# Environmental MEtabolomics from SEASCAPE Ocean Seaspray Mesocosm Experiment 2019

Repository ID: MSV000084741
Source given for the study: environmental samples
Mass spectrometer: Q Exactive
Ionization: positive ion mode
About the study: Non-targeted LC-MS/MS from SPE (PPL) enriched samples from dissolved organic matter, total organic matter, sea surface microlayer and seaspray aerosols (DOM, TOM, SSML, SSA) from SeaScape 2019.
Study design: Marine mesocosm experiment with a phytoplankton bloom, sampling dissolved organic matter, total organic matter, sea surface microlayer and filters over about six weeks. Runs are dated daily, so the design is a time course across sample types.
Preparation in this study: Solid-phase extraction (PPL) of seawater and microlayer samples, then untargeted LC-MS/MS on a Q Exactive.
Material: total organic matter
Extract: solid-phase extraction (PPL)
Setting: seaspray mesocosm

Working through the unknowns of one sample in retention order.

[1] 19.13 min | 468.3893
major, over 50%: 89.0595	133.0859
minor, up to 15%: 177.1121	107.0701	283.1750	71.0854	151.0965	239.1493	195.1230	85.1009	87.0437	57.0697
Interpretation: Likely formula C24H50O7 ([M+NH4]+, ion C24H54NO7+). Class: Organooxygen compounds. Confidence 0.83.
Assigned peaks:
  107.0701 = C4H11O3+
  283.1750 = C12H27O7+
Possible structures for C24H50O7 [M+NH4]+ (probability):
  38% Hexaethylene glycol monododecyl ether, CCCCCCCCCCCCOCCOCCOCCOCCOCCOCCO
  5% CCCCCCCCCCC(C)OCCOCCOCCOCCOCCOCCO (in silico)
  57% other

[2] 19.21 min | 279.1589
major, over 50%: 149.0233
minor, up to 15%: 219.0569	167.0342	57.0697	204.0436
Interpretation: Likely formula C16H22O4 ([M+H]+, ion C16H23O4+). Class: Benzene and substituted derivatives. Confidence 0.99.
Assigned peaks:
  149.0233 = C8H5O3+
Possible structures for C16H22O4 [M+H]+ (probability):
  30% Dibutyl phthalate, CCCCOC(=O)c1ccccc1C(=O)OCCCC
  17% Diisobutyl phthalate, CC(C)COC(=O)c1ccccc1C(=O)OCC(C)C
  53% other

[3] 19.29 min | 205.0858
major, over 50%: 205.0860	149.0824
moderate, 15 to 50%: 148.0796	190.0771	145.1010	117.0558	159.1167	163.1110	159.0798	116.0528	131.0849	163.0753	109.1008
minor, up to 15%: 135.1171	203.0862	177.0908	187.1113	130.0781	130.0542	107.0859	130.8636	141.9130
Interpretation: Tentative composition C12H13O3+.

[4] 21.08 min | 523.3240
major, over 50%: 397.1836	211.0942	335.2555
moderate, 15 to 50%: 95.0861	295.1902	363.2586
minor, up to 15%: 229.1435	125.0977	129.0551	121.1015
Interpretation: Tentative composition C27H48NaO8+. Confidence 0.51.
Assigned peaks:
  95.0861 = C7H11+
  121.1015 = C9H13+
  129.0551 = C6H9O3+
  211.0942 = C9H16NaO4+
  229.1435 = C12H21O4+
  295.1902 = C17H27O4+
  335.2555 = C19H36NaO3+
  397.1836 = C18H30NaO8+
Possible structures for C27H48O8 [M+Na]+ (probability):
  14% Dolabriferol C, CCC(=O)C(C)C(O)C(C)C(=O)C(C)C(O)C(C)C(=O)OC1C(C)C(C(C)C)OC(O)(CC)C1C
  86% other

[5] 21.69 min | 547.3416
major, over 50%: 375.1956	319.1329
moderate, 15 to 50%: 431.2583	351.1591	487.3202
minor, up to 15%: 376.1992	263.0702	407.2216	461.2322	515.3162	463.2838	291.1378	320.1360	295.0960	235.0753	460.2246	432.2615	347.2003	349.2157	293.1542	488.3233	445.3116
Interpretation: Tentative composition C35H47O5+. This scan alone may not settle the call. Confidence 0.76.
Assigned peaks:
  235.0753 = C16H11O2+
  263.0702 = C17H11O3+
  291.1378 = C20H19O2+
  293.1542 = C20H21O2+
  295.0960 = C18H15O4+
  319.1329 = C21H19O3+
  347.2003 = C24H27O2+
  349.2157 = C24H29O2+
  351.1591 = C22H23O4+
  375.1956 = C25H27O3+
  407.2216 = C26H31O4+
  431.2583 = C29H35O3+
  461.2322 = C29H33O5+ loss of C6H14
  463.2838 = C30H39O4+ loss of C5H8O
  487.3202 = C33H43O3+ loss of C2H4O2
  515.3162 = C34H43O4+ loss of CH4O

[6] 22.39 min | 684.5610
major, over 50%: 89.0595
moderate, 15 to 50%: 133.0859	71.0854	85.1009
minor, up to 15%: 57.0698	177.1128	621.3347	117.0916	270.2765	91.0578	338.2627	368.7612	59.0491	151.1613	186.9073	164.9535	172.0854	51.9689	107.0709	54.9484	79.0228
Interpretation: Tentatively CCCCCCCCCCCCCCCCCCOCCOCCOCCOCCOCCOCCOCCOCCOCCO or a related isomer (C36H74O10, [M+NH4]+). Class: Organooxygen compounds. Confidence 0.51.
Assigned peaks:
  57.0698 = C4H9+
  59.0491 = C3H7O+
  71.0854 = C5H11+
  85.1009 = C6H13+
  107.0709 = C4H11O3+
  117.0916 = C6H13O2+
Possible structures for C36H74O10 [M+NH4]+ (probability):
  51% CCCCCCCCCCCCCCCCCCOCCOCCOCCOCCOCCOCCOCCOCCOCCO
  49% other

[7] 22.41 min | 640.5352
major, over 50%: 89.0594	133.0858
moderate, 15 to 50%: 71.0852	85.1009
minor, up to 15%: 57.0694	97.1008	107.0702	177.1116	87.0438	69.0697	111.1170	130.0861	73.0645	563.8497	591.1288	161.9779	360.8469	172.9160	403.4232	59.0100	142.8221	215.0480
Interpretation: Tentatively CCCCCCCCCCCCCCCCCCOCCOCCOCCOCCOCCOCCOCCOCCO or a related isomer (C34H70O9, [M+NH4]+). Class: Organooxygen compounds. Confidence 0.59.
Assigned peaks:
  57.0694 = C4H9+
  69.0697 = C5H9+
  71.0852 = C5H11+
  73.0645 = C4H9O+
  85.1009 = C6H13+
  87.0438 = C4H7O2+
  97.1008 = C7H13+
  107.0702 = C4H11O3+
  111.1170 = C8H15+
Possible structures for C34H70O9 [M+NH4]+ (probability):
  59% CCCCCCCCCCCCCCCCCCOCCOCCOCCOCCOCCOCCOCCOCCO
  41% other

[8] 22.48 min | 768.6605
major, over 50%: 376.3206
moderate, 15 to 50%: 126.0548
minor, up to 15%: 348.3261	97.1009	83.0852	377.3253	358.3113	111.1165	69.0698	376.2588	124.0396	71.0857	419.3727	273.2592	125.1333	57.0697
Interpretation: Tentative composition C48H86N3O4+. Confidence 0.57.
Assigned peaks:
  69.0698 = C5H9+
  83.0852 = C6H11+
  97.1009 = C7H13+
  111.1165 = C8H15+
  126.0548 = C6H8NO2+
  348.3261 = C23H42NO+
  358.3113 = C24H40NO+
  376.3206 = C24H42NO2+

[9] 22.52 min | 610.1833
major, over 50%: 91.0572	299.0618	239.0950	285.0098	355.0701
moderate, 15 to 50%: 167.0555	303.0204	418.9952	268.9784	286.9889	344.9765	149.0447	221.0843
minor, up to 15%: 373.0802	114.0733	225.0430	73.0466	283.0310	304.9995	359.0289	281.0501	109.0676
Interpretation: Reads as siloxane background ion. Confidence 0.95.

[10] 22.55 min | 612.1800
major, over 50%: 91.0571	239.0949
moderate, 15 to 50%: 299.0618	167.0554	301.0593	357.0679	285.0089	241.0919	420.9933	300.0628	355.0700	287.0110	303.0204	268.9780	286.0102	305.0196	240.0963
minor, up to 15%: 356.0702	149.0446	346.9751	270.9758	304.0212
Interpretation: Reads as siloxane background ion. This scan alone may not settle the call. Confidence 0.93.

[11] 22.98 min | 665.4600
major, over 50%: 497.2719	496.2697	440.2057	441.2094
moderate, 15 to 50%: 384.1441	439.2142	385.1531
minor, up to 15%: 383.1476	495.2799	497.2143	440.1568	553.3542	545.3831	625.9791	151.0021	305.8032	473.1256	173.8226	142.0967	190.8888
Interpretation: Tentative composition C42H64O4P+. The selected precursor is its M+2 isotope peak.

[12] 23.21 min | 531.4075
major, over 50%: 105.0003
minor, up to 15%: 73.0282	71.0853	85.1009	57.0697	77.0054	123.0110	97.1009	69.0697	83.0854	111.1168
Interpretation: [M+H]+ of C30H58O5S; probably CCCCCCCCCCCCOC(=O)CCSCCC(=O)OCCCCCCC(O)CCCCC or a near isomer. Class: Carboxylic acids and derivatives. Confidence 0.87.
Assigned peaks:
  57.0697 = C4H9+
  71.0853 = C5H11+
  73.0282 = C3H5O2+
  77.0054 = C2H5OS+
  85.1009 = C6H13+
  97.1009 = C7H13+
  105.0003 = C3H5O2S+
  123.0110 = C3H7O3S+
Possible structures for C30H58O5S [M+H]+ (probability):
  30% Didodecyl 3,3'-sulphinylbispropionate, CCCCCCCCCCCCOC(=O)CC[S+]([O-])CCC(=O)OCCCCCCCCCCCC
  5% CCCCCCCCCCCCOC(=O)CCSCCC(=O)OCCCCCCC(O)CCCCC
  4% CCCCCCCCCCCCOC(=O)CCSCC(O)C(=O)OCCCCCCCCCCCC
  3% CC(C)CCCCCCCCCOC(=O)CC[S+]([O-])CCC(=O)OCCCCCCCCCC(C)C (in silico)
  3% CCCCCCCCCCCCOC(=O)CCSCCC(=O)OCCCCCCCCCCCCO (in silico)
  55% other

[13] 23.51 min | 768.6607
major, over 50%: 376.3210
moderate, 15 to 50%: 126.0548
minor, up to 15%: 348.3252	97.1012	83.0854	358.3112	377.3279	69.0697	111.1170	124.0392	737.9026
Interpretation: Tentative composition C48H86N3O4+. Confidence 0.57.
Assigned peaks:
  69.0697 = C5H9+
  83.0854 = C6H11+
  97.1012 = C7H13+
  126.0548 = C6H8NO2+
  348.3252 = C23H42NO+
  358.3112 = C24H40NO+
  376.3210 = C24H42NO2+

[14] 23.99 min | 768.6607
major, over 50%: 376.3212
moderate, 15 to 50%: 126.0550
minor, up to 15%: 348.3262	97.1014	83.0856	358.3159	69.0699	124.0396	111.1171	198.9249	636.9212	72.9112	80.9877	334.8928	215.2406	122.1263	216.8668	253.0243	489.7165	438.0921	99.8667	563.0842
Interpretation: Tentative composition C48H86N3O4+. Confidence 0.57.
Assigned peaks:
  69.0699 = C5H9+
  83.0856 = C6H11+
  97.1014 = C7H13+
  124.0396 = C6H6NO2+
  126.0550 = C6H8NO2+
  348.3262 = C23H42NO+
  376.3212 = C24H42NO2+

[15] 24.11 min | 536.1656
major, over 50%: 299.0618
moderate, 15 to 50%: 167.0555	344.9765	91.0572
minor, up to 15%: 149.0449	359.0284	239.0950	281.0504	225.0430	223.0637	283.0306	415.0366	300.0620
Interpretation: Reads as siloxane background ion. Confidence 0.95.
